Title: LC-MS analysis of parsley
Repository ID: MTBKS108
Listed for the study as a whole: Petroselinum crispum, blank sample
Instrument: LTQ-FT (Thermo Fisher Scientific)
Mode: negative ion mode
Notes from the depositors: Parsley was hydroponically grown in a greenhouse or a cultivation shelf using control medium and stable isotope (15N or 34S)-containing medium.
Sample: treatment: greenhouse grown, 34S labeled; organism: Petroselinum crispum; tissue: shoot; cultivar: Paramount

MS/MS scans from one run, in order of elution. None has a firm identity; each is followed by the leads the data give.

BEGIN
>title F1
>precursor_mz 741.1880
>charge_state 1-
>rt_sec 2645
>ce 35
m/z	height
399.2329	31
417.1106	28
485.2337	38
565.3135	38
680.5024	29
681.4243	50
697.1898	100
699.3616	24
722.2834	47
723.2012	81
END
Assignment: Ion formula probably C32H37O20-. Much of the strong signal is not assigned to this ion.

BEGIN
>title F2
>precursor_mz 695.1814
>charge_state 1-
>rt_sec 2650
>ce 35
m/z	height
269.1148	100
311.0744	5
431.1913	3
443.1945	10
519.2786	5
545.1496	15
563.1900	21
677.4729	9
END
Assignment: Ion formula probably C31H35O18-. Another ion of the same compound would help confirm this. Much of the strong signal is not assigned to this ion.

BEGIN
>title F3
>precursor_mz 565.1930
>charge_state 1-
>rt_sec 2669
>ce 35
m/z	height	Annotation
269.1936	6
270.0789	6
327.2808	52
339.1235	100	C20H19O5-
356.2422	5
356.9611	18
361.1926	8
505.1523	7
518.3465	5
547.4393	6
END
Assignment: Ion formula probably C27H33O13-. (p = 0.60)

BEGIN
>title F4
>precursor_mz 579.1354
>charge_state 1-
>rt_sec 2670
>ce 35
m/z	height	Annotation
285.0980	100	C13H17O7-
429.1951	4
447.1943	4
END
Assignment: Ion formula probably C26H27O15-. This scan alone may not settle the call. (p = 0.83)

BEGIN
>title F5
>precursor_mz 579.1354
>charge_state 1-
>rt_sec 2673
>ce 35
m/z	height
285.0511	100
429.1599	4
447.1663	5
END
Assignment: Composition C26H27O15-; not identified further. This scan alone may not settle the call. Much of the strong signal is not assigned to this ion.

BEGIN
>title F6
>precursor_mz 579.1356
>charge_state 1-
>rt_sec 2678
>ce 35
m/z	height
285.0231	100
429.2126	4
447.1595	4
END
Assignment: Composition C26H27O15-; not identified further. This scan alone may not settle the call.

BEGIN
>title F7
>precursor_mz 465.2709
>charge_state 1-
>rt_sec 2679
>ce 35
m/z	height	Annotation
285.2133	28
303.2179	100	C16H31O5-
327.3013	3
447.3208	36
END
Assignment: Ion formula probably C22H41O10-. (p = 0.67).
Candidates for C22H42O10 [M-H]-, with the chance of each: O=C(O)C(O)CCCCCCCCCCCCC(O)COC1OC(CO)C(O)C(O)C1O, p=0.30; none of these, p=0.70

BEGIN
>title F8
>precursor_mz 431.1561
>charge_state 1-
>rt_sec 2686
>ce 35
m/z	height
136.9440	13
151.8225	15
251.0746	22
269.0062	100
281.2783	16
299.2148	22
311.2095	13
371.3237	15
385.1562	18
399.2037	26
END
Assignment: Ion formula probably C19H27O11-. Much of the strong signal is not assigned to this ion.

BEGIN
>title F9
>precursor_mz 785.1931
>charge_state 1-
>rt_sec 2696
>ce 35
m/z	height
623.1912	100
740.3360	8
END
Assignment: Ion formula probably C37H37O19-. This scan alone may not settle the call. (p = 0.87)

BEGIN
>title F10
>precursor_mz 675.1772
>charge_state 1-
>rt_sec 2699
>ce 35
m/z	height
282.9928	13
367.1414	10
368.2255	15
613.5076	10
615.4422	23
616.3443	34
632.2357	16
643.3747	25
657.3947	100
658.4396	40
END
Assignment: Ion formula probably C28H35O19-. Much of the strong signal is not assigned to this ion.

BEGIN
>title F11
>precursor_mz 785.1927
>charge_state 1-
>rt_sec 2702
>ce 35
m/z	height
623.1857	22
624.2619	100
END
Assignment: Ion formula probably C37H37O19-. This scan alone may not settle the call. Much of the strong signal is not assigned to this ion.

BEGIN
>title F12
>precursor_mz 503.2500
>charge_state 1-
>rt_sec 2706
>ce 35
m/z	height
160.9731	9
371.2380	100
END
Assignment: Ion formula probably C24H39O11-. Another ion of the same compound would help confirm this. Much of the strong signal is not assigned to this ion.

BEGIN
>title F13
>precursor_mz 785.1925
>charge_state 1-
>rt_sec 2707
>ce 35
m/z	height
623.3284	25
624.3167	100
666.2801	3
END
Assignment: Ion formula probably C37H37O19-. Much of the strong signal is not assigned to this ion.

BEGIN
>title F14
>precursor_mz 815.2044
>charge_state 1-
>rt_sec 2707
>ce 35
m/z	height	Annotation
653.1670	100	C36H29O12-
END
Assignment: Ion formula probably C38H39O20-. This scan alone may not settle the call. (p = 0.86).
Candidates for C38H40O20 [M-H]-, with the chance of each: COc1cc(C=CC(=O)OCC2OC(Oc3c(-c4ccc(O)cc4)oc4cc(OC5OC(CO)C(O)C(O)C5O)cc(O)c4c3=O)C(O)C(O)C2O)cc(OC)c1O, p=0.07; COc1cc(C=CC(=O)OC2C(Oc3c(-c4ccc(OC5OC(CO)C(O)C(O)C5O)cc4)oc4cc(O)cc(O)c4c3=O)OC(CO)C(O)C2O)cc(OC)c1O, p=0.04; COc1cc(C=CC(=O)OCC2OC(OC3C(Oc4c(-c5ccc(O)c(O)c5C)oc5cc(O)cc(O)c5c4=O)OC(CO)C(O)C3O)C(O)C(O)C2O)ccc1O, p=0.03; none of these, p=0.86

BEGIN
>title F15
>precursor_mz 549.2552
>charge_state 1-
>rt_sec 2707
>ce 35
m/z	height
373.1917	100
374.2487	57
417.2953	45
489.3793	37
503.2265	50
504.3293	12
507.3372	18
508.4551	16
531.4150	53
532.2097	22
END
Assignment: Ion formula probably C25H41O13-. This scan alone may not settle the call. Much of the strong signal is not assigned to this ion.

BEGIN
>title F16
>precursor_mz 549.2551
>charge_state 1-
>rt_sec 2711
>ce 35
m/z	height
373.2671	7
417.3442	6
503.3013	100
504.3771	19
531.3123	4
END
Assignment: Ion formula probably C25H41O13-. This scan alone may not settle the call. Much of the strong signal is not assigned to this ion.

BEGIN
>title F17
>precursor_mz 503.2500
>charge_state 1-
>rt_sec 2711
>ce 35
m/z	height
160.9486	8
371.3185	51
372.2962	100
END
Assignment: Ion formula probably C24H39O11-. Another ion of the same compound would help confirm this. Much of the strong signal is not assigned to this ion.

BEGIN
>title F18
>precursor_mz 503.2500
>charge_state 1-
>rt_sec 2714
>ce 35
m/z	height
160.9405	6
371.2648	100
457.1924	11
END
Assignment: Ion formula probably C24H39O11-. Another ion of the same compound would help confirm this. Much of the strong signal is not assigned to this ion.

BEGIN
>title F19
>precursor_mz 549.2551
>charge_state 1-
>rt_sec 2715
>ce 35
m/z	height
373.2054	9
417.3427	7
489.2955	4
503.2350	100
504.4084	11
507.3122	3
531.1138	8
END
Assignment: Ion formula probably C25H41O13-. This scan alone may not settle the call. Much of the strong signal is not assigned to this ion.

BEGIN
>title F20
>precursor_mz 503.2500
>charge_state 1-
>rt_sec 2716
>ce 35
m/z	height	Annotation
160.9358	7
371.2712	41
372.2323	100	C23H32O4-•
END
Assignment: Ion formula probably C24H39O11-. Another ion of the same compound would help confirm this. (p = 0.74)

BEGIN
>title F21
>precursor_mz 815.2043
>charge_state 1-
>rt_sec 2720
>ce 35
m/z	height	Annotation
653.1641	100	C36H29O12-
END
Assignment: Ion formula probably C38H39O20-. This scan alone may not settle the call. (p = 0.86).
Candidates for C38H40O20 [M-H]-, with the chance of each: COc1cc(C=CC(=O)OCC2OC(Oc3c(-c4ccc(O)cc4)oc4cc(OC5OC(CO)C(O)C(O)C5O)cc(O)c4c3=O)C(O)C(O)C2O)cc(OC)c1O, p=0.07; COc1cc(C=CC(=O)OC2C(Oc3c(-c4ccc(OC5OC(CO)C(O)C(O)C5O)cc4)oc4cc(O)cc(O)c4c3=O)OC(CO)C(O)C2O)cc(OC)c1O, p=0.04; COc1cc(C=CC(=O)OCC2OC(OC3C(Oc4c(-c5ccc(O)c(O)c5C)oc5cc(O)cc(O)c5c4=O)OC(CO)C(O)C3O)C(O)C(O)C2O)ccc1O, p=0.03; none of these, p=0.86

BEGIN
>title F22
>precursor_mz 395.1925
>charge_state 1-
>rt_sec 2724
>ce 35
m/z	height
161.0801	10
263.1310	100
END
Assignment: Ion formula probably C17H31O10-. Another ion of the same compound would help confirm this.

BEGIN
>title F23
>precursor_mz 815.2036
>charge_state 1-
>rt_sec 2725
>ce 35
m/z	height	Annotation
653.4078	34
654.1617	100	C32H30O15-•
END
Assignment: Ion formula probably C38H39O20-. (p = 0.75)

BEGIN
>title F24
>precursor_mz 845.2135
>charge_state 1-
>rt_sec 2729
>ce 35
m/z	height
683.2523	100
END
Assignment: Composition C39H41O21-; not identified further. This scan alone may not settle the call. Much of the strong signal is not assigned to this ion.

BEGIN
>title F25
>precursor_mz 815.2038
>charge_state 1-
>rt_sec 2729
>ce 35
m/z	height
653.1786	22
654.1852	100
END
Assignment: Ion formula probably C38H39O20-. This scan alone may not settle the call.

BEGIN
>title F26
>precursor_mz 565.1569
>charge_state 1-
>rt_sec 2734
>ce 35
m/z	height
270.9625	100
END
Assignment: Ranked ion formulas (unconfirmed): C18H35N2O14P2- (score 0.19, explains 93%).

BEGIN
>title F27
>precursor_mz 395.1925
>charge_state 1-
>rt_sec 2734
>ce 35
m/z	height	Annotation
161.0446	9	C6H9O5-
233.1375	3
263.1652	100	C16H23O3-
END
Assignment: Ion formula probably C17H31O10-. Another ion of the same compound would help confirm this. (p = 0.85)

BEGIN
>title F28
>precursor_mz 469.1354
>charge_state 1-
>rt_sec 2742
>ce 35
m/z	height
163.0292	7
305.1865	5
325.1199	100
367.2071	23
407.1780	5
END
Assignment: Composition C21H25O12-; not identified further. This scan alone may not settle the call. Much of the strong signal is not assigned to this ion.

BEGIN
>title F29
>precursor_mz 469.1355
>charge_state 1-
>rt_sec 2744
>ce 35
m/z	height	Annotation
163.0159	7
305.1099	4
325.0771	100	C11H17O11-
367.1116	23
407.2452	5
END
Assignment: Likely formula C21H26O12 ([M-H]-, ion C21H25O12-). This scan alone may not settle the call. (p = 0.92)

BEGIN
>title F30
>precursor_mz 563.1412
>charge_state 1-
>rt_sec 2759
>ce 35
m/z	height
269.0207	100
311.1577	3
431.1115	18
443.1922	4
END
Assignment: Ion formula probably C26H27O14-. This scan alone may not settle the call. Much of the strong signal is not assigned to this ion.

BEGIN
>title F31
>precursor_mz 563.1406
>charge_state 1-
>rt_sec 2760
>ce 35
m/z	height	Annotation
269.0464	100	C15H9O5-
311.1720	3
431.2291	18
443.1322	4
END
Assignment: Likely formula C26H28O14 ([M-H]-, ion C26H27O14-). This scan alone may not settle the call. (p = 0.91)

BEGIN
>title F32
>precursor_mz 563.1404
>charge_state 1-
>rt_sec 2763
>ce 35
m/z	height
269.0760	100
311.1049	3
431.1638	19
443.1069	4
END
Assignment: Ion formula probably C26H27O14-. This scan alone may not settle the call. Much of the strong signal is not assigned to this ion.

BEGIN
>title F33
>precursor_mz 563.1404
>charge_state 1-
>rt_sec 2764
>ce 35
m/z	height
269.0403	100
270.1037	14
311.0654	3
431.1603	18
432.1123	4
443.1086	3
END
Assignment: Likely formula C26H28O14 ([M-H]-, ion C26H27O14-). This scan alone may not settle the call. (p = 0.91)

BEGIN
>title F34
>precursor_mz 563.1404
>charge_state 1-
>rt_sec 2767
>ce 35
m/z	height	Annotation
269.0306	100	C11H9O8-
270.1451	15
311.1325	4
431.1301	18
432.1550	4
443.1312	4
END
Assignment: Ion formula probably C26H27O14-. This scan alone may not settle the call. (p = 0.71).
Candidates for C25H26O12 [M+HCOO]-, with the chance of each: 6'-Malonyl-3-Glu Medicarpin (NMR), COc1ccc2c(c1)OC1c3ccc(OC4OC(COC(=O)CC(=O)O)C(O)C(O)C4O)cc3OCC21, p=0.28; none of these, p=0.72
